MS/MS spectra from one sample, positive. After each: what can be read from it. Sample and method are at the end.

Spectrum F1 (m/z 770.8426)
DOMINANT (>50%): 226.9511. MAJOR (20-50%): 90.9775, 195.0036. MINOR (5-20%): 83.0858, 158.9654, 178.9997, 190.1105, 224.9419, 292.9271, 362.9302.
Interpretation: Likely salt cluster ion: C8H15O23P2Na10+. A better scan would help confirm this. Confidence 0.72. Elutes at 21.0 min.

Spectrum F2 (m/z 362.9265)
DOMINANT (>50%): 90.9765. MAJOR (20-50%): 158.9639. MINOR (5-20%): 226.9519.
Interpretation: Likely salt cluster ion: C5H5O10Na6+. Confidence 0.94. Elutes at 21.5 min.

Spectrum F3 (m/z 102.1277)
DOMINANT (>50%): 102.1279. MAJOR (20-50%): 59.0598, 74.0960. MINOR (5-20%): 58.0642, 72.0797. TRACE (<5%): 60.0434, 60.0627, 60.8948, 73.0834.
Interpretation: The ion is C6H16N+. Elutes at 20.9 min.

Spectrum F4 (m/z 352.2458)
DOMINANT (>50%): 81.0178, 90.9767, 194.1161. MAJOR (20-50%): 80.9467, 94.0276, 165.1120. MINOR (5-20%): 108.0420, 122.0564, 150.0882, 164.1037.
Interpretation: Ion C18H35NNaO4+, likely [M+Na]+ of C18H35NO4; structure open. Confidence 0.73. Elutes at 21.4 min.
Candidates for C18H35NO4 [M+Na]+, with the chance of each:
  18% CCCCCCCCC1OOC(CCCCCCCC(N)=O)O1 (in silico)
  82% not listed
Peak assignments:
  81.0178: CH5O4+
  108.0420: C4H7NNaO+
  150.0882: C7H13NNaO+
  165.1120: C7H17O4+
  194.1161: C9H17NNaO2+

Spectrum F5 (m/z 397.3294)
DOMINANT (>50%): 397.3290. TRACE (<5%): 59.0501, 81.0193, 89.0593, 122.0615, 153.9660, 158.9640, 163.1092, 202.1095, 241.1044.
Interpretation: Ion formula probably C22H46NaO4+. Another ion of the same compound would help confirm this. Elutes at 20.8 min.

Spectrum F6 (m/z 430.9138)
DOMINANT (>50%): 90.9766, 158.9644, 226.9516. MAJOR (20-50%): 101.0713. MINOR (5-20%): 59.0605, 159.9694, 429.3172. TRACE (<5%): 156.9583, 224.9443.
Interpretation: Likely salt cluster ion: C6H6O12Na7+. Confidence 0.84. Elutes at 21.5 min.

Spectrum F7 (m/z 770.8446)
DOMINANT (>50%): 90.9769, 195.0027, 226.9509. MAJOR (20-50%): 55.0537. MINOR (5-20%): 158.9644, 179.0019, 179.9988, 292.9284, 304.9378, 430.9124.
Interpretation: By mass alone: 55.0537 C4H7+. No confident formula. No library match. Elutes at 20.6 min.

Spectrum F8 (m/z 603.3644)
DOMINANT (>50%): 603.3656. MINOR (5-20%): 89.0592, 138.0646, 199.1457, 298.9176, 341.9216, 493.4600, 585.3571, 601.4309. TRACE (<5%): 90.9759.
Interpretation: Ion formula probably C36H52NaO6+. Elutes at 20.6 min.

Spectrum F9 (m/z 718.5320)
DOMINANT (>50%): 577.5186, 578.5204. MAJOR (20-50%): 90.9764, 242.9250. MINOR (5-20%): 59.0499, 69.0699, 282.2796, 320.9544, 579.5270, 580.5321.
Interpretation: By mass alone: 69.0699 C5H9+. No confident formula. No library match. Elutes at 21.3 min.

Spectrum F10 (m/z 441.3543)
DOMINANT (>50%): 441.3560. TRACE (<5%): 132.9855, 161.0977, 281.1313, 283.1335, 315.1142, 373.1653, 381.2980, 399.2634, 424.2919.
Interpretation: The ion is C24H50NaO5+. Another ion of the same compound would help confirm this. Elutes at 20.6 min.

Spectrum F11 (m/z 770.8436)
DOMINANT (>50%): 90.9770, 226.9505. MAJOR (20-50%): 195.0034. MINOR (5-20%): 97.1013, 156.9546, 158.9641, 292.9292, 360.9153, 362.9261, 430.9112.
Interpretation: Likely salt cluster ion: C8H15O23P2Na10+. Confidence 0.74. Elutes at 21.7 min.

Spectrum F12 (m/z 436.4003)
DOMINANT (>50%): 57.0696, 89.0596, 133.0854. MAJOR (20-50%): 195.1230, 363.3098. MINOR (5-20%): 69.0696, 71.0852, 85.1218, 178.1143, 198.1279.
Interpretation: Ion C24H54NO5+, likely [M+NH4]+ of C24H50O5; structure open. Confidence 0.75. Elutes at 20.7 min.
Candidates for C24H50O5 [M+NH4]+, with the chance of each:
  43% 2-[2-[2-(2-hexadecoxyethoxy)ethoxy]ethoxy]ethanol, CCCCCCCCCCCCCCCCOCCOCCOCCOCCO
  6% 1-[2-[2-[2-(2-butoxyethoxy)ethoxy]ethoxy]ethoxy]dodecane, CCCCCCCCCCCCOCCOCCOCCOCCOCCCC
  3% 1-[2-[2-[2-(2-octoxyethoxy)ethoxy]ethoxy]ethoxy]octane, CCCCCCCCOCCOCCOCCOCCOCCCCCCCC
  48% not listed
Peak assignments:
  57.0696: C4H9+
  69.0696: C5H9+
  71.0852: C5H11+
  195.1230: C8H19O5+
  363.3098: C20H43O5+ (loss of C4H11N)

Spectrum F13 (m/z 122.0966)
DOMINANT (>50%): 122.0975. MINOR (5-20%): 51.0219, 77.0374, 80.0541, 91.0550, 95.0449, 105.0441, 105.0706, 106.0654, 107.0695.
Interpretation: Tentatively 3,4-Dimethylaniline, Cc1ccc(N)cc1C (C8H11N, [M+H]+). Elutes at 21.0 min.

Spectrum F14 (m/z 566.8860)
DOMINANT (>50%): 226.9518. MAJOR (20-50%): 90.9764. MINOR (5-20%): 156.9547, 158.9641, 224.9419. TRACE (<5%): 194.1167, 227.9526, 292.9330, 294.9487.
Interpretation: Reads as inorganic or metal-containing ion. Confidence 0.80. Elutes at 21.2 min.

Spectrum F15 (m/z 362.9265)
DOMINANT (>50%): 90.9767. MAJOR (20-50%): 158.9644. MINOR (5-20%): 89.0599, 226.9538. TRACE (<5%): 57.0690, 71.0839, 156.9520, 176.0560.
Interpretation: Likely salt cluster ion: C5H5O10Na6+. Confidence 0.94. Elutes at 20.7 min.

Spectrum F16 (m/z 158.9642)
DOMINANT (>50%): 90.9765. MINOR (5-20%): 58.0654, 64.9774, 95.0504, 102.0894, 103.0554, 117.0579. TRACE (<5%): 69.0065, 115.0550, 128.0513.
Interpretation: Reads as inorganic or metal-containing ion. Confidence 0.80. Elutes at 21.5 min.

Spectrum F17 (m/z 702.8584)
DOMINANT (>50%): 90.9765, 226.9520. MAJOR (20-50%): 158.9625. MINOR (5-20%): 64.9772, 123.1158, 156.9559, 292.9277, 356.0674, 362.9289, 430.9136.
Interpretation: Likely salt cluster ion: C7H14O21P2Na9+. A better scan would help confirm this. Confidence 0.80. Elutes at 20.9 min.

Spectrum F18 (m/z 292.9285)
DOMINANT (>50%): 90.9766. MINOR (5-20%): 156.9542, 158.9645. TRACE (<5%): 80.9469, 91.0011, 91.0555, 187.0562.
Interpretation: Reads as inorganic or metal-containing ion. Confidence 0.80. Elutes at 21.5 min.

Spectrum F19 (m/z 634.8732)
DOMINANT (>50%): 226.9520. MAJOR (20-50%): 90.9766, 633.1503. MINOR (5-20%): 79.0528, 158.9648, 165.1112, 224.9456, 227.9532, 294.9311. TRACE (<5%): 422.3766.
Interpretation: Reads as inorganic or metal-containing ion. Confidence 0.80. Elutes at 20.7 min.

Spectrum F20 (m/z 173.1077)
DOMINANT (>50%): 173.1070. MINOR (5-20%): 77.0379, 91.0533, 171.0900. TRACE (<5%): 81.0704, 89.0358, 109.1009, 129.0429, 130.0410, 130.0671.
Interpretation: Ion formula probably C11H13N2+. Confidence 0.80. Elutes at 20.8 min.
Peak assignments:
  77.0379: C6H5+ (loss of C5H8N2)
  81.0704: C6H9+ (loss of C5H4N2)
  91.0533: C7H7+ (loss of C4H6N2)
  173.1070: C11H13N2+ precursor

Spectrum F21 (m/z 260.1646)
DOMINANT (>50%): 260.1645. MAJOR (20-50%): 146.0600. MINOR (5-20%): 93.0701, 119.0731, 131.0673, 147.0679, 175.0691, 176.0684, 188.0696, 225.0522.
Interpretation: Tentatively 2-heptyl-3-hydroxy-4(1H)-Quinolone, CCCCCCCc1nc2ccccc2c(O)c1O (C16H21NO2, [M+H]+). Confidence 0.52. Elutes at 20.6 min.
Candidates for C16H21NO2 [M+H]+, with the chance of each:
  52% 2-heptyl-3-hydroxy-4(1H)-Quinolone, CCCCCCCc1nc2ccccc2c(O)c1O
  48% not listed
Peak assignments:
  93.0701: C7H9+
  119.0731: C8H9N+•
  146.0600: C9H8NO+
  147.0679: C9H9NO+•
  260.1645: C16H22NO2+ precursor

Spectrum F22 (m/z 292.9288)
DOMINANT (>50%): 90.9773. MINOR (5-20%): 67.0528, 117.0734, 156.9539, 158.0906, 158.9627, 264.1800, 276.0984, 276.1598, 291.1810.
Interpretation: Reads as inorganic or metal-containing ion. Confidence 0.80. Elutes at 20.8 min.

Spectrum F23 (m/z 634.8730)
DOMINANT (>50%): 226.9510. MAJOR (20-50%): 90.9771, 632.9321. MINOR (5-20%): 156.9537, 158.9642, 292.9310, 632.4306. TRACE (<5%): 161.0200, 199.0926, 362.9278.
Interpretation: Reads as inorganic or metal-containing ion. Confidence 0.80. Elutes at 21.2 min.

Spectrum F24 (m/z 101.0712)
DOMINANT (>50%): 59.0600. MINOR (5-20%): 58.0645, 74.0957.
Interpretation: Ion C4H9N2O+, likely [M+H]+ of C4H8N2O; structure open. Confidence 0.76. Elutes at 21.7 min.
Peak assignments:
  58.0645: C3H8N+ (loss of HNCO)
  59.0600: C2H7N2+ (loss of C2H2O)

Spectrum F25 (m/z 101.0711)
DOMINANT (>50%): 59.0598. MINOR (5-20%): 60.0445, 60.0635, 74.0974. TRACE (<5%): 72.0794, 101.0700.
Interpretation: Ion C4H9N2O+, likely [M+H]+ of C4H8N2O; structure open. Confidence 0.82. Elutes at 21.3 min.
Candidates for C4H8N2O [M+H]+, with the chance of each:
  20% N-(1-aminoethylidene)acetamide, CC(=O)N=C(C)N
  5% N-(methyliminomethyl)acetamide, CN=CNC(C)=O
  75% not listed
Peak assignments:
  59.0598: C2H7N2+ (loss of C2H2O)
  60.0445: C2H6NO+ (loss of C2H3N)
  101.0700: C4H9N2O+ precursor

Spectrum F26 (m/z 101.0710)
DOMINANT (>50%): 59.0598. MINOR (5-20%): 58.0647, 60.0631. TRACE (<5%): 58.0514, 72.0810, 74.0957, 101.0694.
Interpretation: Ion C4H9N2O+, likely [M+H]+ of C4H8N2O; structure open. Class: Carboxylic acids and derivatives. Confidence 0.82. Elutes at 21.7 min.
Candidates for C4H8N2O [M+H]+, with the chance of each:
  20% N-(1-aminoethylidene)acetamide, CC(=O)N=C(C)N
  5% N-(methyliminomethyl)acetamide, CN=CNC(C)=O
  75% not listed
Peak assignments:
  58.0647: C3H8N+ (loss of HNCO)
  59.0598: C2H7N2+ (loss of C2H2O)

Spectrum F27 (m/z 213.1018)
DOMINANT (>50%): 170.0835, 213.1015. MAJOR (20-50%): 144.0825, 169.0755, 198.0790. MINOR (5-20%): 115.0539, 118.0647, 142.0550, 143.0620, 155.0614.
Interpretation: [M+H]+ of C13H12N2O, probably Harmine, COc1ccc2c(c1)[nH]c1c(C)nccc12. Class: Harmala alkaloids. Confidence 0.83. Elutes at 21.1 min.
Candidates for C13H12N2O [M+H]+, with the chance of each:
  83% Harmine, COc1ccc2c(c1)[nH]c1c(C)nccc12
  17% not listed
Peak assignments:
  115.0539: C9H7+ (loss of C4H6N2O)
  118.0647: C8H8N+ (loss of C5H5NO)
  155.0614: C10H7N2+ (loss of C3H6O)
  169.0755: C11H9N2+ (loss of C2H4O)
  170.0835: C11H10N2+•
  198.0790: C12H10N2O+•
  213.1015: C13H13N2O+ precursor

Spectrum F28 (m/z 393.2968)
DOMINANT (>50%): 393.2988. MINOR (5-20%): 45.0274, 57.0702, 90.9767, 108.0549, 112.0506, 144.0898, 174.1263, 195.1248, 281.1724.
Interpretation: Ion formula probably C22H42NaO4+. A better scan would help confirm this. Elutes at 21.3 min.

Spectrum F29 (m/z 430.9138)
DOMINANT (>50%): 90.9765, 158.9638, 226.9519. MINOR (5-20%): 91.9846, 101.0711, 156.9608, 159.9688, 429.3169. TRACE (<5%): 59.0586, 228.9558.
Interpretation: Likely salt cluster ion: C6H6O12Na7+. Confidence 0.84. Elutes at 20.9 min.

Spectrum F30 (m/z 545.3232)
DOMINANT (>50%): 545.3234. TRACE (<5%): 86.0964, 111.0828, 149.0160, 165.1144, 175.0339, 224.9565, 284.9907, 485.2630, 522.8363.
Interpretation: By mass alone: 86.0964 C5H12N+. Commonly read as 86.0964 (leucine or isoleucine immonium), though other structures fit. No confident formula. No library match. Elutes at 20.6 min.

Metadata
Source: Pseudomonas aeruginosa
Acquired on: timsTOF Pro
Time: grown to OD600 about 2
Extract: methanol
Material: bacterial cell pellet
Medium: LB medium
Strain: isolate ZG8510487
Method: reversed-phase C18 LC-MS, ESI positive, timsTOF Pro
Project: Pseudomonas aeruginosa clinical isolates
